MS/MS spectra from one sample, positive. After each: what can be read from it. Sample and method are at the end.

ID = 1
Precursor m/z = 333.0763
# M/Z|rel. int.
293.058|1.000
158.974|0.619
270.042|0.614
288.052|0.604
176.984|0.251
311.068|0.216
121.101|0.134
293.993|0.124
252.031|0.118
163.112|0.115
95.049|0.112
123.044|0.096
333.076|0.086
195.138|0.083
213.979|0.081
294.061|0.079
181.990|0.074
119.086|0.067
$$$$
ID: Tentative composition C20H13O5+. This scan alone may not settle the call. Much of the strong signal is not assigned to this ion. It comes off at 320 s.

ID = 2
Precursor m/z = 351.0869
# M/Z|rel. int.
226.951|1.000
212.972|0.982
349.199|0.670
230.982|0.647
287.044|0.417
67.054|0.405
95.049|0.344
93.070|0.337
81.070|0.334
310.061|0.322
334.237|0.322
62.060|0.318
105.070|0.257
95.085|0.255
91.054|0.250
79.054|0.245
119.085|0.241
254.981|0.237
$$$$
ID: Tentative composition C20H15O6+. Another ion of the same compound would help confirm this. Much of the strong signal is not assigned to this ion. It comes off at 320 s.

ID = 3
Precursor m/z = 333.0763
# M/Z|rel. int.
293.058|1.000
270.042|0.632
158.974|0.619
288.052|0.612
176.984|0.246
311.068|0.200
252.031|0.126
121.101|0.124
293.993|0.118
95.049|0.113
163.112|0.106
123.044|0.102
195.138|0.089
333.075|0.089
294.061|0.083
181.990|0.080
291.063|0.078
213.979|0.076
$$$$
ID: Composition C20H13O5+; not identified further. This scan alone may not settle the call. Much of the strong signal is not assigned to this ion. It comes off at 320 s.

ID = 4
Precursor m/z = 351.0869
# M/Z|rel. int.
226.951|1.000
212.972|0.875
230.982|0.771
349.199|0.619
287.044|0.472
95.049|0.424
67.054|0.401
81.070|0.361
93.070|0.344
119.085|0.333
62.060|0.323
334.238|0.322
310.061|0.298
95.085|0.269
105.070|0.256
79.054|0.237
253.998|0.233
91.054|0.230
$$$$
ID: Tentative composition C20H15O6+. Another ion of the same compound would help confirm this. It comes off at 320 s.

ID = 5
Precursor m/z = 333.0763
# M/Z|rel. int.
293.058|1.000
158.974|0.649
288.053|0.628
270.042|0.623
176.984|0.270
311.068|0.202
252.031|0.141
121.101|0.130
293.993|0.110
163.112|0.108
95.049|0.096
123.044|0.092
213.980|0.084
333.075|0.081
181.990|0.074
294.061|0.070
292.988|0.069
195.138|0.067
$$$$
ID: Composition C20H13O5+; not identified further. This scan alone may not settle the call. Much of the strong signal is not assigned to this ion. It comes off at 320 s.

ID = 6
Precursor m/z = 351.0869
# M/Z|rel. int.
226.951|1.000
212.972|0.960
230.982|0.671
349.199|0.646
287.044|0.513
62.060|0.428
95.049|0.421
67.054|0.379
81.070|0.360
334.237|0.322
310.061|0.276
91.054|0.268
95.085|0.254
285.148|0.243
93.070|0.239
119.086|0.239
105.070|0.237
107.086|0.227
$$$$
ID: Tentative composition C20H15O6+. Another ion of the same compound would help confirm this. Much of the strong signal is not assigned to this ion. It comes off at 320 s.

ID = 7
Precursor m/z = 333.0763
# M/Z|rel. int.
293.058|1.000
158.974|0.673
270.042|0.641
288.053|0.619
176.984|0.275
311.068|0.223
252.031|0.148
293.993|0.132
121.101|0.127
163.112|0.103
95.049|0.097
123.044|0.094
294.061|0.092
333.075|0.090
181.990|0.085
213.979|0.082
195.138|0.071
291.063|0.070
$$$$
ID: Composition C20H13O5+; not identified further. This scan alone may not settle the call. Much of the strong signal is not assigned to this ion. It comes off at 321 s.

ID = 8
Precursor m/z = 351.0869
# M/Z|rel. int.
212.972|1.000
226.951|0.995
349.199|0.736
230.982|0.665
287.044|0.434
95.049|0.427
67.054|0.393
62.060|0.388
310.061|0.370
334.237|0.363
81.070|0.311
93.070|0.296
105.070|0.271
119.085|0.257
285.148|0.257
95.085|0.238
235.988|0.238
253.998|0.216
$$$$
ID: Tentative composition C20H15O6+. Another ion of the same compound would help confirm this. Much of the strong signal is not assigned to this ion. It comes off at 321 s.

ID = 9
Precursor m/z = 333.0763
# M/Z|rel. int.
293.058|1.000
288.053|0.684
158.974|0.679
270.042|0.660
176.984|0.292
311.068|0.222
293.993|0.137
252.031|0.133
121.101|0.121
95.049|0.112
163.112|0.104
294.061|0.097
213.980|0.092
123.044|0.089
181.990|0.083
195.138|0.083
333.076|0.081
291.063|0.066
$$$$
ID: Composition C20H13O5+; not identified further. This scan alone may not settle the call. Much of the strong signal is not assigned to this ion. It comes off at 321 s.

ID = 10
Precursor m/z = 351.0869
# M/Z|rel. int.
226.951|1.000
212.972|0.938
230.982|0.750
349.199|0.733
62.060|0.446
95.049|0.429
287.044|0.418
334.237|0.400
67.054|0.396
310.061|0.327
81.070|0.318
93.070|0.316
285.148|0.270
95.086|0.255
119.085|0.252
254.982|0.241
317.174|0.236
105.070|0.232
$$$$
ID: Tentative composition C20H15O6+. Another ion of the same compound would help confirm this. Much of the strong signal is not assigned to this ion. It comes off at 321 s.

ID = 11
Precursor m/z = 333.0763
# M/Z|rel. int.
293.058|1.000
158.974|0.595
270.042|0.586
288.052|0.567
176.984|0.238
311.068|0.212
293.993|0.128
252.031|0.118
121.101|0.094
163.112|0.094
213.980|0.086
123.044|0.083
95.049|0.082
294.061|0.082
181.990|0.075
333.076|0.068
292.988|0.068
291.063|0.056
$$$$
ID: Composition C20H13O5+; not identified further. This scan alone may not settle the call. Much of the strong signal is not assigned to this ion. It comes off at 321 s.

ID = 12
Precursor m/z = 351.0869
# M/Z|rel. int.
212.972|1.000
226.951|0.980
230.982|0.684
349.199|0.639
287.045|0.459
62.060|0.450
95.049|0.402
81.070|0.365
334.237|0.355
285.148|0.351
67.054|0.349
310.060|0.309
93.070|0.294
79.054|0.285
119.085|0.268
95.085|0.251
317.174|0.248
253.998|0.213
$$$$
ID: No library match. Formula: undetermined. Low-mass fragments fit 119.085 C9H11+, 95.085 C7H11+, 93.070 C7H9+, 81.070 C6H9+, 79.054 C6H7+, 67.054 C5H7+, 62.060 C2H8NO+. It comes off at 321 s.

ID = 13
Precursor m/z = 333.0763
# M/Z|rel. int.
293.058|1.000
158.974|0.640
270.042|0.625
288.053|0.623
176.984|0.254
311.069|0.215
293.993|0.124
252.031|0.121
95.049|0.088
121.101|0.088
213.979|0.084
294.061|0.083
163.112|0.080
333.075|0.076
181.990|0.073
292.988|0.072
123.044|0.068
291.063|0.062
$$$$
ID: Composition C20H13O5+; not identified further. This scan alone may not settle the call. Much of the strong signal is not assigned to this ion. It comes off at 321 s.

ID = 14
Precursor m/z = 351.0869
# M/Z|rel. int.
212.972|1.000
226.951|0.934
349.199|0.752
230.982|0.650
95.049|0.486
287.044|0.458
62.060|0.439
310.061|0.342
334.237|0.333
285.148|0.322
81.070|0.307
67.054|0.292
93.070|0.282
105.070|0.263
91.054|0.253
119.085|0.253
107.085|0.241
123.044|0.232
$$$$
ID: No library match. Formula: undetermined. Low-mass fragments fit 119.085 C9H11+, 107.085 C8H11+, 105.070 C8H9+, 93.070 C7H9+, 91.054 C7H7+, 81.070 C6H9+, 67.054 C5H7+, 62.060 C2H8NO+. It comes off at 321 s.

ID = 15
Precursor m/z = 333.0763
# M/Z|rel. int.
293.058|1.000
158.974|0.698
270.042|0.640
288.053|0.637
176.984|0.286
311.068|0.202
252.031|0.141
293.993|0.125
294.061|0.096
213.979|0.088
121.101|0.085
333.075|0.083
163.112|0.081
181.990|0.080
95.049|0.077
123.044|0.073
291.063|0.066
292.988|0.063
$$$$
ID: Composition C20H13O5+; not identified further. This scan alone may not settle the call. Much of the strong signal is not assigned to this ion. It comes off at 321 s.

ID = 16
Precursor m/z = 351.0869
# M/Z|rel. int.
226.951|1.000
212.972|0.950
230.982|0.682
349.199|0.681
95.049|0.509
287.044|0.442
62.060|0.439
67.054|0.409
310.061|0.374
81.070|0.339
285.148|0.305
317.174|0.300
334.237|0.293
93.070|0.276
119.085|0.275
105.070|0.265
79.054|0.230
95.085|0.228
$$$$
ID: Tentative composition C20H15O6+. Another ion of the same compound would help confirm this. Much of the strong signal is not assigned to this ion. It comes off at 321 s.

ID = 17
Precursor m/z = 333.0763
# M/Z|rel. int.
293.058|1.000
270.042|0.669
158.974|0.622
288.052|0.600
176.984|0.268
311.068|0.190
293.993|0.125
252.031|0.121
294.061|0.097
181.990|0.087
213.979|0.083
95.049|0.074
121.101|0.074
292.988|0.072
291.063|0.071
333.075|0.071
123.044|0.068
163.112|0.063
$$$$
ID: Composition C20H13O5+; not identified further. This scan alone may not settle the call. Much of the strong signal is not assigned to this ion. It comes off at 321 s.

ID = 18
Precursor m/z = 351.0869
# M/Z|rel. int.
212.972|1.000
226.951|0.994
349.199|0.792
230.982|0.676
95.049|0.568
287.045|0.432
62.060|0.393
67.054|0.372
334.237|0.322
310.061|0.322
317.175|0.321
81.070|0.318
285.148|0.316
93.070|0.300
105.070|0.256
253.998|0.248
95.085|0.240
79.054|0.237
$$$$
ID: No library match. Formula: undetermined. Low-mass fragments fit 105.070 C8H9+, 95.085 C7H11+, 93.070 C7H9+, 81.070 C6H9+, 79.054 C6H7+, 67.054 C5H7+, 62.060 C2H8NO+. It comes off at 322 s.

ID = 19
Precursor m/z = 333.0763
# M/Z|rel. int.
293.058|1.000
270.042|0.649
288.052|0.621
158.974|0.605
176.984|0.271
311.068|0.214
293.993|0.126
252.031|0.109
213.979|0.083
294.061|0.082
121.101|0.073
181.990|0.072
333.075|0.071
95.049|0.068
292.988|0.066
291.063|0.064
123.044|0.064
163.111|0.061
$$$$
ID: Composition C20H13O5+; not identified further. This scan alone may not settle the call. Much of the strong signal is not assigned to this ion. It comes off at 322 s.

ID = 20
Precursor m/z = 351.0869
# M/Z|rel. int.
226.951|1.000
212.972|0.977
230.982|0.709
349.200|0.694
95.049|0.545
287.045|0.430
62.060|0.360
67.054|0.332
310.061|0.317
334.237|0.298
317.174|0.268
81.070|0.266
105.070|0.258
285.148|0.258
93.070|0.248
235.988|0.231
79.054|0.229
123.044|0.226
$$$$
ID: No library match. Formula: undetermined. Low-mass fragments fit 105.070 C8H9+, 93.070 C7H9+, 81.070 C6H9+, 79.054 C6H7+, 67.054 C5H7+, 62.060 C2H8NO+. It comes off at 322 s.

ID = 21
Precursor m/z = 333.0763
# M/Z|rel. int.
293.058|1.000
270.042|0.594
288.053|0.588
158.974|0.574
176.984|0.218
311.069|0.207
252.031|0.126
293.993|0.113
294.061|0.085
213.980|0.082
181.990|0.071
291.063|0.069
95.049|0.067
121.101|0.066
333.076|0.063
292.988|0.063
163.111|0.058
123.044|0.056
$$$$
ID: Composition C20H13O5+; not identified further. This scan alone may not settle the call. Much of the strong signal is not assigned to this ion. It comes off at 322 s.

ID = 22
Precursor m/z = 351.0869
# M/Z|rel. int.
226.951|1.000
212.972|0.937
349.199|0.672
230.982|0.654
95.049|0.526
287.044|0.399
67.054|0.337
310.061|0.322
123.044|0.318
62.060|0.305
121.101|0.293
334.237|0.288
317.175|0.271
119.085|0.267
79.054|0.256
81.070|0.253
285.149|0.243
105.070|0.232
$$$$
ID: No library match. Formula: undetermined. Low-mass fragments fit 121.101 C9H13+, 119.085 C9H11+, 105.070 C8H9+, 81.070 C6H9+, 79.054 C6H7+, 67.054 C5H7+, 62.060 C2H8NO+. It comes off at 322 s.

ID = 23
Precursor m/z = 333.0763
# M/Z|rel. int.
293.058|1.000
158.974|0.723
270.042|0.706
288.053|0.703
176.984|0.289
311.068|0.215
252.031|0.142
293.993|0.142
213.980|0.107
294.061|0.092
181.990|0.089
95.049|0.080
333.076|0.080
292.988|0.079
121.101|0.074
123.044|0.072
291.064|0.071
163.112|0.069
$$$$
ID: Composition C20H13O5+; not identified further. This scan alone may not settle the call. Much of the strong signal is not assigned to this ion. It comes off at 322 s.

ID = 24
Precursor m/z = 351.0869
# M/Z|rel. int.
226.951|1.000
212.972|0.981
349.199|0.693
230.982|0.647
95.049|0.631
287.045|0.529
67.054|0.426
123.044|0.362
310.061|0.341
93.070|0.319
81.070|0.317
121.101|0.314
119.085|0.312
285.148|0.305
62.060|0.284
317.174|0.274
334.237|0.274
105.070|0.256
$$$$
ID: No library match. Formula: undetermined. Low-mass fragments fit 121.101 C9H13+, 119.085 C9H11+, 105.070 C8H9+, 93.070 C7H9+, 81.070 C6H9+, 67.054 C5H7+, 62.060 C2H8NO+. It comes off at 322 s.

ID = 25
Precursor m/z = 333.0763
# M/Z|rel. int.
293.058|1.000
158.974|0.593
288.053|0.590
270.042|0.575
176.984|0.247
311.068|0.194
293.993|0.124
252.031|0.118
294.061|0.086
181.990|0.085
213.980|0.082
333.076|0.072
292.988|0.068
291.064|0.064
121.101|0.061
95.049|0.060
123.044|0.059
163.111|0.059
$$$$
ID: Composition C20H13O5+; not identified further. This scan alone may not settle the call. Much of the strong signal is not assigned to this ion. It comes off at 322 s.

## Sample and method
Acquired on: Q Exactive
Method: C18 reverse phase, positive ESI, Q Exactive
Run type: standard
Extract: ethyl acetate
Material: altertoxin II
Project: Chemical and Genetic Fungal Diversity
Tags: LCMS, ALTERNARIA
